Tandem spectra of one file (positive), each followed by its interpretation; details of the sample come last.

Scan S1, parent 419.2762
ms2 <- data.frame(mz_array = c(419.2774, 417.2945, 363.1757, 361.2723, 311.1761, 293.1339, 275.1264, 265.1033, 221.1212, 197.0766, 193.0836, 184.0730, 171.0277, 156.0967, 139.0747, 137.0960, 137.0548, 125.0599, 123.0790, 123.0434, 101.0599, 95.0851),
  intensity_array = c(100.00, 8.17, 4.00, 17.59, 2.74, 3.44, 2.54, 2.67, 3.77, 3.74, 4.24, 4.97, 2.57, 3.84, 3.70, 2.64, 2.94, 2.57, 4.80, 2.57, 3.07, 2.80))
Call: By mass alone: 137.0960 C9H13O+, 125.0599 C7H9O2+, 101.0599 C5H9O2+, 95.0851 C7H11+. RT 7.7 min.

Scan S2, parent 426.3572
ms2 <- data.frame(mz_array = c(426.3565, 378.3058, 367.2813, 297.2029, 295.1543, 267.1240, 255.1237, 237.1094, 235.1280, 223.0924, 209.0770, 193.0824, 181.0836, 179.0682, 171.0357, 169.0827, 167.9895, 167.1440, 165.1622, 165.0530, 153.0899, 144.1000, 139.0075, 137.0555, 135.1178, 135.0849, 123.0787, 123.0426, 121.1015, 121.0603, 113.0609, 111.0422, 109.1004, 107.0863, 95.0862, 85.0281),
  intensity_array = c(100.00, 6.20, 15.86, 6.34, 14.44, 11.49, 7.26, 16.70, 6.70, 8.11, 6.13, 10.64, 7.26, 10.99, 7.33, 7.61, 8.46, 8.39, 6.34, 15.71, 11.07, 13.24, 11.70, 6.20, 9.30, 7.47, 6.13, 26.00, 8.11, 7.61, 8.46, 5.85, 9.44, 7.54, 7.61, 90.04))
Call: Tentative composition C25H48NO4+. RT 7.7 min.

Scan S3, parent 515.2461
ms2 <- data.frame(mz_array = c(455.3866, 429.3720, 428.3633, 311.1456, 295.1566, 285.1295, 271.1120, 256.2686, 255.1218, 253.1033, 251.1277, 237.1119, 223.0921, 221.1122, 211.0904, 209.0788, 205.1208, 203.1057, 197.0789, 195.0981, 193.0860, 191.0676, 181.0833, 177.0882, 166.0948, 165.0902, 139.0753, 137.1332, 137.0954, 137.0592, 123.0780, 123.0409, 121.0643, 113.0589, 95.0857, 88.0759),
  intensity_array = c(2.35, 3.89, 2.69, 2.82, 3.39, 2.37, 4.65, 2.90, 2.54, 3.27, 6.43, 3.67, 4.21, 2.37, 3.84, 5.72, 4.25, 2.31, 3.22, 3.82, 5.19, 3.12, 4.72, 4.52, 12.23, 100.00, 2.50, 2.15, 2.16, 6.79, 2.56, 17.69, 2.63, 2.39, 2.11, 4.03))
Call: Tentative composition C21H35N6O9+. This spectrum alone may not be enough to confirm it. (p = 0.78). RT 8.6 min.
Peak assignments: m/z 88.0759 C4H10NO+ | m/z 137.0592 C8H9O2+ | m/z 165.0902 C10H13O2+ | m/z 177.0882 C7H9N6+ | m/z 181.0833 C6H9N6O+ | m/z 193.0860 C11H13O3+ | m/z 223.0921 C7H15N2O6+ | m/z 251.1277 C14H19O4+

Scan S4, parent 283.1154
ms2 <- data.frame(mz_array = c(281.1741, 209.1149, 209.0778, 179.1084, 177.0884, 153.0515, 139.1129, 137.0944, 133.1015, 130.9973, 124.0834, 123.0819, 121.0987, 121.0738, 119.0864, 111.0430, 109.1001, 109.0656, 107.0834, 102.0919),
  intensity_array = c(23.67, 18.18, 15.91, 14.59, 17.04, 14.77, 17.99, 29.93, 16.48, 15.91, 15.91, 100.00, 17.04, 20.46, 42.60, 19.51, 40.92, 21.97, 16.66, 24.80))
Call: Neutral losses: C2H2O3 to 209.1149, C6H8O6 to 107.0834. By mass alone: 133.1015 C10H13+. RT 9.3 min.

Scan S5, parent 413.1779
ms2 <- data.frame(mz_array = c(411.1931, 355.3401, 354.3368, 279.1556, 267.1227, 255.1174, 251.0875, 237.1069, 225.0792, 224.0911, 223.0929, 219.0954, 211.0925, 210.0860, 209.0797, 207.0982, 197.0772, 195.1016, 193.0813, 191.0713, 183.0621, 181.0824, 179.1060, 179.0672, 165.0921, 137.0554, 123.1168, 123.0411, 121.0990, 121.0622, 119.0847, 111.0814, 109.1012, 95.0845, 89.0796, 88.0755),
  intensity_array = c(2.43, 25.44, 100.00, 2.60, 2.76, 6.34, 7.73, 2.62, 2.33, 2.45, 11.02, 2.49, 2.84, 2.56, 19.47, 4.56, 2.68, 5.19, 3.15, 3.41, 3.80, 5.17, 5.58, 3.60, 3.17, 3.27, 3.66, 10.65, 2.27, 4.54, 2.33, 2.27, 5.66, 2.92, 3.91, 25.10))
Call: By mass alone: 109.1012 C8H13+, 88.0755 C4H10NO+. RT 9.6 min.

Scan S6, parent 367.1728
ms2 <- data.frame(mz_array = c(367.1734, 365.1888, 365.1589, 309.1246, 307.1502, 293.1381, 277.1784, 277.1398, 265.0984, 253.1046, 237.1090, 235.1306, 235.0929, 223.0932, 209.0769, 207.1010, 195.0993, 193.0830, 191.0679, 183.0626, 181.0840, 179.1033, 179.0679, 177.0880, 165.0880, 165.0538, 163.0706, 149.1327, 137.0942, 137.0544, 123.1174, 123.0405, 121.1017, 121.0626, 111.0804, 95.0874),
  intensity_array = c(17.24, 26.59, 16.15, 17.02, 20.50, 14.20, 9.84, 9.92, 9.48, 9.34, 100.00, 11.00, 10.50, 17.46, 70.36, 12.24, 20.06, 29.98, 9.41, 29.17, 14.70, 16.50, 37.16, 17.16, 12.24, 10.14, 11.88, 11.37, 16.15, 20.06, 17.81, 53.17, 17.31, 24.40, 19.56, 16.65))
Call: Tentative composition C17H28NaO7+. This spectrum alone may not be enough to confirm it. (p = 0.69). RT 9.7 min.
Peak assignments: m/z 111.0804 C7H11O+ | m/z 121.0626 C6H10NaO+ | m/z 121.1017 C9H13+ | m/z 123.1174 C9H15+ | m/z 137.0942 C7H14NaO+ | m/z 149.1327 C11H17+ | m/z 165.0538 C9H9O3+ | m/z 165.0880 C8H14NaO2+ | m/z 177.0880 C9H14NaO2+ (loss of C8H14O5) | m/z 179.0679 C8H12NaO3+ (loss of C9H16O4) | m/z 179.1033 C9H16NaO2+ (loss of C8H12O5) | m/z 181.0840 C8H14NaO3+ (loss of C9H14O4) | m/z 183.0626 C7H12NaO4+ (loss of C10H16O3) | m/z 191.0679 C9H12NaO3+ (loss of C8H16O4) | m/z 193.0830 C9H14NaO3+ (loss of C8H14O4) | m/z 195.0993 C9H16NaO3+ (loss of C8H12O4) | m/z 207.1010 C12H15O3+ (loss of C5H13NaO4) | m/z 223.0932 C10H16NaO4+ (loss of C7H12O3) | m/z 235.0929 C11H16NaO4+ (loss of C6H12O3) | m/z 235.1306 C12H20NaO3+ (loss of C5H8O4) | m/z 253.1046 C11H18NaO5+ (loss of C6H10O2) | m/z 277.1398 C14H22NaO4+ (loss of C3H6O3) | m/z 293.1381 C16H21O5+ (loss of CH7NaO2) | m/z 307.1502 C15H24NaO5+ (loss of C2H4O2) | m/z 367.1734 C17H28NaO7+ (precursor)

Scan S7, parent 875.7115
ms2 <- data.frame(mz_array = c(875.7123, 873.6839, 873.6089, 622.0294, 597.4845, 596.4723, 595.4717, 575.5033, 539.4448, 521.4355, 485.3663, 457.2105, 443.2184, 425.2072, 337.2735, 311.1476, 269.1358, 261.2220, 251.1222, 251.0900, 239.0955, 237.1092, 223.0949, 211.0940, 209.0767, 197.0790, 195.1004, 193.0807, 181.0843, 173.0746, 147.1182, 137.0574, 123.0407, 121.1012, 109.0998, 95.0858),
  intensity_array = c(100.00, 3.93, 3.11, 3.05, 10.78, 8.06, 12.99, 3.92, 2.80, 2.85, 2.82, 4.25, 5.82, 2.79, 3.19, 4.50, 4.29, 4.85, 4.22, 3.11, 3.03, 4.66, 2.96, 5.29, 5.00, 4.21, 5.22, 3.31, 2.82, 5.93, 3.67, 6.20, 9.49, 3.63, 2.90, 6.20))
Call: Likely formula C57H94O6 ([M+H]+, ion C57H95O6+). RT 10.8 min.

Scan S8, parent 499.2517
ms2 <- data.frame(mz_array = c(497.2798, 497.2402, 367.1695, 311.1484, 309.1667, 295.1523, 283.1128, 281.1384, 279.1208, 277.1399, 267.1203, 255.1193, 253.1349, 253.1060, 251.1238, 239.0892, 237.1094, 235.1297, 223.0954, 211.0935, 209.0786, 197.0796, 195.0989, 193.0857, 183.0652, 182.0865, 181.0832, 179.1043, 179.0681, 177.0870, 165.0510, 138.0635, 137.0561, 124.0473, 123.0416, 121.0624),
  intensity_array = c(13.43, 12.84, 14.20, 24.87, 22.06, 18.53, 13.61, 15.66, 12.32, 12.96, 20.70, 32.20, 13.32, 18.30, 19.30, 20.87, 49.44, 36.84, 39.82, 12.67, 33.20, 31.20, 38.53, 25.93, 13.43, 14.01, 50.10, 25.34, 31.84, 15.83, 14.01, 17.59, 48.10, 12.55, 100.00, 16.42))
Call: Tentative composition C23H40NaO10+. This ion alone may not settle the call. (p = 0.52). RT 12.7 min.
Peak assignments: m/z 121.0624 C6H10NaO+ | m/z 179.0681 C8H12NaO3+ | m/z 179.1043 C9H16NaO2+ | m/z 181.0832 C8H14NaO3+ | m/z 183.0652 C9H11O4+ | m/z 193.0857 C11H13O3+ | m/z 195.0989 C9H16NaO3+ | m/z 211.0935 C9H16NaO4+ | m/z 223.0954 C12H15O4+ | m/z 235.1297 C12H20NaO3+ | m/z 239.0892 C10H16NaO5+ | m/z 253.1060 C13H17O5+ | m/z 255.1193 C11H20NaO5+ | m/z 267.1203 C12H20NaO5+ | m/z 277.1399 C14H22NaO4+ | m/z 279.1208 C13H20NaO5+ | m/z 281.1384 C15H21O5+ | m/z 295.1523 C14H24NaO5+ | m/z 309.1667 C15H26NaO5+ (loss of C8H14O5) | m/z 311.1484 C16H23O6+ (loss of C7H17NaO4)

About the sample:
Source given for the study: food metagenome
Acquired on: maXis
Preparation in this study: Ethanol extraction; C18 reversed-phase UHPLC; Bruker maXis Impact QTOF, positive polarity, LC-MS and LC-MS/MS.
Sample: extract: ethanol; setting: Amazon food; material: food; method: C18 RP-UHPLC, maXis Impact, positive mode; food: Fried chiken with catara
Data set: UrbanizationGradient Foods
